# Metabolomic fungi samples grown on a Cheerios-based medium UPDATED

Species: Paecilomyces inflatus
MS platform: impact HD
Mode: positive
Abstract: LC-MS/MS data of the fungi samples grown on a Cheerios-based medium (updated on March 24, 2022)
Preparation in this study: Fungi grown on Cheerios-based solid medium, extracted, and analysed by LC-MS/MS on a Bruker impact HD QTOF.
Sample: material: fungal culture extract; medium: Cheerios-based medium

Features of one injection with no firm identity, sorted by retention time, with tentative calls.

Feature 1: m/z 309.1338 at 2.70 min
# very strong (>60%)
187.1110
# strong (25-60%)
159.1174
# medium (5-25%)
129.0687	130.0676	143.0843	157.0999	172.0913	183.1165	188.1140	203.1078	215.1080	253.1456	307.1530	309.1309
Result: Ion formula probably C16H21O6+.

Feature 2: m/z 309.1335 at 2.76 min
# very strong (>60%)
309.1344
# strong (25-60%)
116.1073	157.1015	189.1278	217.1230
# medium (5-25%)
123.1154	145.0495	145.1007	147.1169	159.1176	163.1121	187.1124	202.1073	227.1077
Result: Ion formula probably C16H21O6+. (p = 0.80).
Fragment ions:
m/z 309.1344 precursor
m/z 227.1077 C15H15O2+ (CH6O4 lost)
m/z 217.1230 C14H17O2+ (C2H4O4 lost)
m/z 189.1278 C13H17O+
m/z 187.1124 C13H15O+
m/z 163.1121 C11H15O+
m/z 159.1176 C12H15+
m/z 157.1015 C12H13+
m/z 147.1169 C11H15+
m/z 145.1007 C11H13+
m/z 145.0495 C6H9O4+

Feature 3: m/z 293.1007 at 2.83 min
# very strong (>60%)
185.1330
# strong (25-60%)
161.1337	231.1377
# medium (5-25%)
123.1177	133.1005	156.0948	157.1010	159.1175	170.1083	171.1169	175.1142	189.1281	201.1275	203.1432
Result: The ion is C13H18NaO6+. This ion alone may not settle the call. Much of the strong signal is not assigned to this ion.

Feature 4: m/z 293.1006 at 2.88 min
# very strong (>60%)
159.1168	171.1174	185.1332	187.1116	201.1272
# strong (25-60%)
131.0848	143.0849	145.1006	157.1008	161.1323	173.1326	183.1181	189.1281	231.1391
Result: Small ions: 159.1168 C12H15+. Candidate ion formulas, none certain: C19H17OS+, score 0.13.

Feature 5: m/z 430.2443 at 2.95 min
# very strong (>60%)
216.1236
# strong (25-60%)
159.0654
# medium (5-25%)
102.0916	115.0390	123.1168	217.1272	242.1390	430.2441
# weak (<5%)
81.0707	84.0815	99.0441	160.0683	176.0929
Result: Likely COC(=O)CCC(=O)OCCN1C(C)(C)CC(OC(=O)CCC(=O)OC)CC1(C)C (C21H35NO8, [M+H]+). (p = 0.78).
Fragment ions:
m/z 430.2441 precursor
m/z 242.1390 C12H20NO4+
m/z 216.1236 C10H18NO4+
m/z 159.0654 C7H11O4+ from *CCOC(=O)CCC(=O)OC
m/z 123.1168 C9H15+
m/z 115.0390 C5H7O3+ from *C(=O)CCC(=O)OC
m/z 102.0916 C5H12NO+
m/z 99.0441 C5H7O2+
Ranked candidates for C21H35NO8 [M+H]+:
COC(=O)CCC(=O)OCCN1C(C)(C)CC(OC(=O)CCC(=O)OC)CC1(C)C (0.78)
other (0.22)

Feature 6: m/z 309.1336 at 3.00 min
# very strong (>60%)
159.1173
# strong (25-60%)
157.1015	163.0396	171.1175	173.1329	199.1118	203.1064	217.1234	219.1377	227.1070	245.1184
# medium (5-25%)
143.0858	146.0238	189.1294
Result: Ion formula probably C16H21O6+. (p = 0.82).
Fragment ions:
m/z 245.1184 C15H17O3+ (CH2O2 + H2O lost)
m/z 227.1070 C15H15O2+ (CH6O4 lost)
m/z 219.1377 C14H19O2+ (C2H2O4 lost)
m/z 217.1234 C14H17O2+ (C2H4O4 lost)
m/z 203.1064 C13H15O2+
m/z 199.1118 C14H15O+
m/z 173.1329 C13H17+
m/z 171.1175 C13H15+
m/z 163.0396 C9H7O3+
m/z 159.1173 C12H15+
m/z 157.1015 C12H13+
m/z 143.0858 C11H11+
Ranked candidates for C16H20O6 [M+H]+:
botryosphaerin H, CC12CCCC3(C)C4=CC(=O)OCC4(O)C(O)C(OC1=O)C23 (0.11)
other (0.89)

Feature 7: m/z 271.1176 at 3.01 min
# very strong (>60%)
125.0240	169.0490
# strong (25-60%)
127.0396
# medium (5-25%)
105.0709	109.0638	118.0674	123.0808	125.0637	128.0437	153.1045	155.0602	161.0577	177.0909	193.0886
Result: Ion formula probably C13H19O6+. (p = 0.66).
Fragment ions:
m/z 177.0909 C11H13O2+ (C2H6O4 lost)
m/z 169.0490 C8H9O4+
m/z 127.0396 C6H7O3+
m/z 125.0240 C6H5O3+
m/z 123.0808 C8H11O+
m/z 105.0709 C8H9+

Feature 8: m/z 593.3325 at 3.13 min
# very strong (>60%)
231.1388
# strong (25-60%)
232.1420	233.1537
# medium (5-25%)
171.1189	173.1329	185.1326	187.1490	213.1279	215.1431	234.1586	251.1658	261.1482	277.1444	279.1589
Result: Ion formula probably C32H49O10+. (p = 0.80).
Fragment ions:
m/z 279.1589 C16H23O4+
m/z 277.1444 C16H21O4+
m/z 261.1482 C16H21O3+
m/z 233.1537 C15H21O2+
m/z 231.1388 C15H19O2+
m/z 215.1431 C15H19O+
m/z 213.1279 C15H17O+
m/z 187.1490 C14H19+
m/z 185.1326 C14H17+
m/z 173.1329 C13H17+

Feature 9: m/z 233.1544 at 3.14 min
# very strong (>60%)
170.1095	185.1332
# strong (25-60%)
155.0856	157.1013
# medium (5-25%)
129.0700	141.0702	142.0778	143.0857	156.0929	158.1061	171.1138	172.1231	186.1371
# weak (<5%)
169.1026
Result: Likely formula C15H20O2 ([M+H]+, ion C15H21O2+). (p = 0.77).
Fragment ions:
m/z 185.1332 C14H17+ (CH4O2 lost)
m/z 170.1095 C13H14+•
m/z 157.1013 C12H13+ (C3H8O2 lost)
m/z 156.0929 C12H12+•
m/z 155.0856 C12H11+ (C3H10O2 lost)
m/z 143.0857 C11H11+ (C4H10O2 lost)
m/z 142.0778 C11H10+•
m/z 129.0700 C10H9+

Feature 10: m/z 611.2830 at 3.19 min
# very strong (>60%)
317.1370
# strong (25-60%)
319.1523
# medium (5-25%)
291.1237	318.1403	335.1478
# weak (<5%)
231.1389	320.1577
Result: Ion formula probably C32H44NaO10+. (p = 0.81).
Fragment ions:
m/z 335.1478 C16H24NaO6+
m/z 319.1523 C16H24NaO5+
m/z 317.1370 C16H22NaO5+
m/z 291.1237 C16H19O5+
m/z 231.1389 C15H19O2+

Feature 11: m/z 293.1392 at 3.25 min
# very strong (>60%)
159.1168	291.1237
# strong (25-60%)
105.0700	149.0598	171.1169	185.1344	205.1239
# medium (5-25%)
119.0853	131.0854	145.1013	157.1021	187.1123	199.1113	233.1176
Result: Likely formula C16H20O5 ([M+H]+, ion C16H21O5+). (p = 0.84).
Fragment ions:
m/z 233.1176 C14H17O3+ (C2H4O2 lost)
m/z 199.1113 C14H15O+ (C2H6O4 lost)
m/z 187.1123 C13H15O+
m/z 171.1169 C13H15+
m/z 159.1168 C12H15+
m/z 157.1021 C12H13+
m/z 149.0598 C9H9O2+
m/z 145.1013 C11H13+
m/z 131.0854 C10H11+
m/z 119.0853 C9H11+
m/z 105.0700 C8H9+
Ranked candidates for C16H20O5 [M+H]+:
COC(=O)C1(C)CCCC2(C)C3=C(CCC12)C(=O)OC3=O (0.45)
Botryosphaerin G, CC12CCCC3(C)C1C(OC2=O)C1OC12COC(=O)CC32 (0.03)
other (0.52)

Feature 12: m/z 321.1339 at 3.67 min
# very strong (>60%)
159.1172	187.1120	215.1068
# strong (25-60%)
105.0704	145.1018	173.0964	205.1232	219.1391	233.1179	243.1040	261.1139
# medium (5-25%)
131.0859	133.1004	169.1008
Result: Likely formula C17H20O6 ([M+H]+, ion C17H21O6+). (p = 0.85).
Fragment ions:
m/z 233.1179 C14H17O3+ (C3H4O3 lost)
m/z 219.1391 C14H19O2+
m/z 215.1068 C14H15O2+
m/z 205.1232 C13H17O2+
m/z 187.1120 C13H15O+
m/z 173.0964 C12H13O+
m/z 169.1008 C13H13+
m/z 159.1172 C12H15+
m/z 145.1018 C11H13+
m/z 131.0859 C10H11+
m/z 105.0704 C8H9+

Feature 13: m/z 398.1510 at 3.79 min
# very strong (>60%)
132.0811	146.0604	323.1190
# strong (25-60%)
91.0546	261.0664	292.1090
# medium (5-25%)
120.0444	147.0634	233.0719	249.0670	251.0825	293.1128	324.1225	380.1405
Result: Likely benzomalvin E, CN1C(=O)c2ccccc2-n2c(nc3ccccc3c2=O)C1C(O)c1ccccc1 (C24H19N3O3, [M+H]+). (p = 0.72).
Fragment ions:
m/z 380.1405 C24H18N3O2+ (H2O lost)
m/z 323.1190 C22H15N2O+ (C2H5NO2 lost)
m/z 292.1090 C17H14N3O2+ from *C1c2nc3ccccc3c(=O)n2-c2ccccc2C(=O)N1C
m/z 261.0664 C16H9N2O2+
m/z 251.0825 C15H11N2O2+
m/z 249.0670 C15H9N2O2+
m/z 233.0719 C15H9N2O+
m/z 146.0604 C9H8NO+
m/z 132.0811 C9H10N+
m/z 120.0444 C7H6NO+
m/z 91.0546 C7H7+ benzyl/tropylium
Ranked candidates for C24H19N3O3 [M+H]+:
benzomalvin E, CN1C(=O)c2ccccc2-n2c(nc3ccccc3c2=O)C1C(O)c1ccccc1 (0.72)
other (0.28)

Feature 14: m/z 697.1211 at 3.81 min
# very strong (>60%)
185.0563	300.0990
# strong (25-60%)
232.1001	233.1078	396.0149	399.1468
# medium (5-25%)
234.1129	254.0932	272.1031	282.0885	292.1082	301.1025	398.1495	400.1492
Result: No confident match or formula.

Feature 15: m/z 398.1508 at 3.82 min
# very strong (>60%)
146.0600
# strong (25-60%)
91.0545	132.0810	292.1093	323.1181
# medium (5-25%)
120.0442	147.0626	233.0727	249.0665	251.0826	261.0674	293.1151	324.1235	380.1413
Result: Likely benzomalvin E, CN1C(=O)c2ccccc2-n2c(nc3ccccc3c2=O)C1C(O)c1ccccc1 (C24H19N3O3, [M+H]+). (p = 0.71).
Fragment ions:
m/z 380.1413 C24H18N3O2+ (H2O lost)
m/z 323.1181 C22H15N2O+ (C2H5NO2 lost)
m/z 292.1093 C17H14N3O2+ from *C1c2nc3ccccc3c(=O)n2-c2ccccc2C(=O)N1C
m/z 261.0674 C16H9N2O2+
m/z 251.0826 C15H11N2O2+
m/z 249.0665 C15H9N2O2+
m/z 146.0600 C9H8NO+
m/z 132.0810 C9H10N+
m/z 120.0442 C7H6NO+
m/z 91.0545 C7H7+ benzyl/tropylium
Ranked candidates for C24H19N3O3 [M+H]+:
benzomalvin E, CN1C(=O)c2ccccc2-n2c(nc3ccccc3c2=O)C1C(O)c1ccccc1 (0.71)
other (0.29)

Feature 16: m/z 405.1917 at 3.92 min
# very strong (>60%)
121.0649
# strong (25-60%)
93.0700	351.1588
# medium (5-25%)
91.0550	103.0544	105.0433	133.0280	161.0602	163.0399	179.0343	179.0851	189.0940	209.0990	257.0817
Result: Likely formula C22H28O7 ([M+H]+, ion C22H29O7+). (p = 0.81).
Fragment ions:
m/z 351.1588 C22H23O4+ (3 H2O lost)
m/z 257.0817 C15H13O4+
m/z 179.0851 C14H11+
m/z 179.0343 C9H7O4+
m/z 163.0399 C9H7O3+
m/z 161.0602 C10H9O2+
m/z 133.0280 C8H5O2+
m/z 121.0649 C8H9O+
m/z 103.0544 C8H7+
m/z 93.0700 C7H9+
m/z 91.0550 C7H7+

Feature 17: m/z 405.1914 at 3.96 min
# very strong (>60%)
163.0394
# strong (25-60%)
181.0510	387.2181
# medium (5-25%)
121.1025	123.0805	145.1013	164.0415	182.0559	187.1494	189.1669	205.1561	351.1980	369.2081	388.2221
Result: Likely formula C22H28O7 ([M+H]+, ion C22H29O7+). (p = 0.77).
Fragment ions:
m/z 187.1494 C14H19+
m/z 163.0394 C9H7O3+
m/z 145.1013 C11H13+
m/z 123.0805 C8H11O+

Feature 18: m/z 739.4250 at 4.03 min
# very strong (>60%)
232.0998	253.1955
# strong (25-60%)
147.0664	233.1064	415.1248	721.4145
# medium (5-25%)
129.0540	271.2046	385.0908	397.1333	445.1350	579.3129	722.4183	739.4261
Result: The ion is C39H63O13+. Likely class: Steroids and steroid derivatives. A better scan would help confirm this. (p = 0.96).
Fragment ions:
m/z 739.4261 precursor
m/z 721.4145 C39H61O12+ (H2O lost)
m/z 445.1350 C19H25O12+
m/z 415.1248 C18H23O11+
m/z 397.1333 C15H25O12+
m/z 253.1955 C19H25+
m/z 147.0664 C6H11O4+
m/z 129.0540 C6H9O3+

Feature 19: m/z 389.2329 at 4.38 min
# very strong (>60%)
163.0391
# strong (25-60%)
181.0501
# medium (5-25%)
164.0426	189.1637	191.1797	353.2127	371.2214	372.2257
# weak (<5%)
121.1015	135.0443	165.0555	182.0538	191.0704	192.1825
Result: [M+H]+ of C23H32O5; a weak lead is Mer-NF5003E, CC1CCC2C(C)(C)C(O)CCC2(C)C12Cc1c(O)cc(CO)c(C=O)c1O2 or something close to it. (p = 0.62).
Fragment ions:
m/z 371.2214 C23H31O4+ (H2O lost)
m/z 353.2127 C23H29O3+ (2 H2O lost)
m/z 191.1797 C14H23+
m/z 189.1637 C14H21+
m/z 181.0501 C9H9O4+
m/z 165.0555 C9H9O3+
m/z 163.0391 C9H7O3+
m/z 135.0443 C8H7O2+
Ranked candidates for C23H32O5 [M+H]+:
Mer-NF5003E, CC1CCC2C(C)(C)C(O)CCC2(C)C12Cc1c(O)cc(CO)c(C=O)c1O2 (0.36)
Myrothecisin D, CC1CCC2C(=CCC(O)C2(C)C)C1(C)Cc1c(O)cc(CO)c(C=O)c1O (0.19)
CC1CCC2C(C)(C)C(O)CCC2(C)C12Cc1c(cc(CO)c(C=O)c1O)O2 (0.13)
other (0.32)

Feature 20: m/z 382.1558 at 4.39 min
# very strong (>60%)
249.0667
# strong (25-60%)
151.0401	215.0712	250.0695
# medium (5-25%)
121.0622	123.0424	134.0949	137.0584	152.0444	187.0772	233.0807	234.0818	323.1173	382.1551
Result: Likely Benzomalvin-A, CN1C(=O)c2ccccc2-n2c(nc3ccccc3c2=O)C1Cc1ccccc1 (C24H19N3O2, [M+H]+).

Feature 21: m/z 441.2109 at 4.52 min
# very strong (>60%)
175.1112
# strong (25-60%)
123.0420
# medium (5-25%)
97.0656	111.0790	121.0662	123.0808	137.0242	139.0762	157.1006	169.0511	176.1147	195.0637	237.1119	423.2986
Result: Small ions: 169.0511 C9H5N4+, 139.0762 C8H11O2+, 123.0808 C8H11O+, 97.0656 C6H9O+.

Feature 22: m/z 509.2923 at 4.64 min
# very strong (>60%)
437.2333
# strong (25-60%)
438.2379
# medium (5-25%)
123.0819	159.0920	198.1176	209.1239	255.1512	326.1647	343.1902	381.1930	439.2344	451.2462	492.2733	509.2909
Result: Small ions: 159.0920 C10H11N2+.

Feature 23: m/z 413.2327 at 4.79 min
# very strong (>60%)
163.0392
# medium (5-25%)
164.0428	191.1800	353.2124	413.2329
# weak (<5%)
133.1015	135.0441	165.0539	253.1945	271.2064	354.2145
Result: [M+H-H2O]+ of C25H34O6; a weak lead is Stachybotrysin B, CC(=O)OC1CCC2(C)C(CCC(C)C23Cc2c(O)cc(CO)c(C=O)c2O3)C1(C)C or something close to it. (p = 0.61).
Fragment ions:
m/z 413.2329 precursor
m/z 353.2124 C23H29O3+ (C2H4O2 lost)
m/z 191.1800 C14H23+
m/z 163.0392 C9H7O3+
Ranked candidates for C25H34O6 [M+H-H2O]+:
Stachybotrysin B, CC(=O)OC1CCC2(C)C(CCC(C)C23Cc2c(O)cc(CO)c(C=O)c2O3)C1(C)C (0.06)
Myrothecisin C, CC(=O)OC1CC=C2C(CCC(C)C2(C)Cc2c(O)cc(CO)c(C=O)c2O)C1(C)C (0.05)
other (0.89)

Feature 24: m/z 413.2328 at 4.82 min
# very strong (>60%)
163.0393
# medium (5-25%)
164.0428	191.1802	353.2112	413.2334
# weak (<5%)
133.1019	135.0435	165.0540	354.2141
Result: [M+H-H2O]+ of C25H34O6; a weak lead is Stachybotrysin B, CC(=O)OC1CCC2(C)C(CCC(C)C23Cc2c(O)cc(CO)c(C=O)c2O3)C1(C)C or something close to it. (p = 0.61).
Fragment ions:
m/z 413.2334 precursor
m/z 353.2112 C23H29O3+ (C2H4O2 lost)
m/z 191.1802 C14H23+
m/z 163.0393 C9H7O3+
Ranked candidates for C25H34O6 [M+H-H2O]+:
Stachybotrysin B, CC(=O)OC1CCC2(C)C(CCC(C)C23Cc2c(O)cc(CO)c(C=O)c2O3)C1(C)C (0.06)
Myrothecisin C, CC(=O)OC1CC=C2C(CCC(C)C2(C)Cc2c(O)cc(CO)c(C=O)c2O)C1(C)C (0.05)
other (0.89)

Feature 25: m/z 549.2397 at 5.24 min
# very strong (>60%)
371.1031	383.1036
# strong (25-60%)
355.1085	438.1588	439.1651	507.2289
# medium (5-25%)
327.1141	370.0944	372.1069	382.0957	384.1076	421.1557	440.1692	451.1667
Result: Ion formula probably C34H33N2O5+. This ion alone may not settle the call. (p = 0.79).
Fragment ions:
m/z 507.2289 C32H31N2O4+ (C2H2O lost)
m/z 451.1667 C28H23N2O4+ (C6H10O lost)
m/z 439.1651 C27H23N2O4+
m/z 438.1588 C27H22N2O4+•
m/z 421.1557 C27H21N2O3+
m/z 383.1036 C23H15N2O4+
m/z 382.0957 C23H14N2O4+•
m/z 371.1031 C22H15N2O4+
m/z 370.0944 C22H14N2O4+•
m/z 355.1085 C22H15N2O3+
m/z 327.1141 C21H15N2O2+

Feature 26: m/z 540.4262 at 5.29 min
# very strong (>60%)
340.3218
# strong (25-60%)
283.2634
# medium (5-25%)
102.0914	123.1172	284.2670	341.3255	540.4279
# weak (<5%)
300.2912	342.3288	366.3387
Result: Likely formula C31H57NO6 ([M+H]+, ion C31H58NO6+). Likely class: Fatty Acyls. (p = 0.81).
Fragment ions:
m/z 540.4279 precursor
m/z 366.3387 C23H44NO2+
m/z 340.3218 C21H42NO2+
m/z 283.2634 C18H35O2+
m/z 123.1172 C9H15+
m/z 102.0914 C5H12NO+
Ranked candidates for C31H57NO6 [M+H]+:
CCCCCCCCCCCCCCCC(=O)OCCN1C(C)(C)CC(OC(=O)CCC(=O)O)CC1(C)C (in silico) (0.23)
other (0.77)

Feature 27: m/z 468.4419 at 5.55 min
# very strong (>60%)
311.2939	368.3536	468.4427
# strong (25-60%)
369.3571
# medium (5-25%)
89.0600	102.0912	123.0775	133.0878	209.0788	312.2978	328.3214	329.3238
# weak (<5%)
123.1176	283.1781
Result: [M+H]+ of C29H57NO3; a weak lead is CCCCCCCCCCCCCCCCCC(=O)OCCN1C(C)(C)CC(O)CC1(C)C or something close to it. (p = 0.60).
Fragment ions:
m/z 468.4427 precursor
m/z 368.3536 C23H46NO2+
m/z 328.3214 C20H42NO2+
m/z 123.1176 C9H15+
m/z 102.0912 C5H12NO+
Ranked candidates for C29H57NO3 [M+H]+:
CCCCCCCCCCCCCCCCCC(=O)OCCN1C(C)(C)CC(O)CC1(C)C (0.60)
other (0.40)

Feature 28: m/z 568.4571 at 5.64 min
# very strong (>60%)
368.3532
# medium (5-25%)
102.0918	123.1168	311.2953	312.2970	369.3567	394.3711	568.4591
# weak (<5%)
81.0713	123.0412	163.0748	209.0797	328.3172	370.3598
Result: Likely formula C33H61NO6 ([M+H]+, ion C33H62NO6+). (p = 0.82).
Fragment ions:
m/z 568.4591 precursor
m/z 368.3532 C23H46NO2+
m/z 311.2953 C20H39O2+
m/z 123.1168 C9H15+
m/z 102.0918 C5H12NO+
Ranked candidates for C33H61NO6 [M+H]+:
CCCCCCCCCCCCCCCCCC(=O)OCCN1C(C)(C)CC(OC(=O)CCC(=O)O)CC1(C)C (in silico) (0.21)
other (0.79)

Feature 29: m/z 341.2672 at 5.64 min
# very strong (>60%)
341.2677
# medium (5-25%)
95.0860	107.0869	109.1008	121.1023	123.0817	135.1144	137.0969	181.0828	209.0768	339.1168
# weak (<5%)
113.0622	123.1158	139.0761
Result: Small ions: 139.0761 C8H11O2+, 137.0969 C9H13O+, 95.0860 C7H11+.
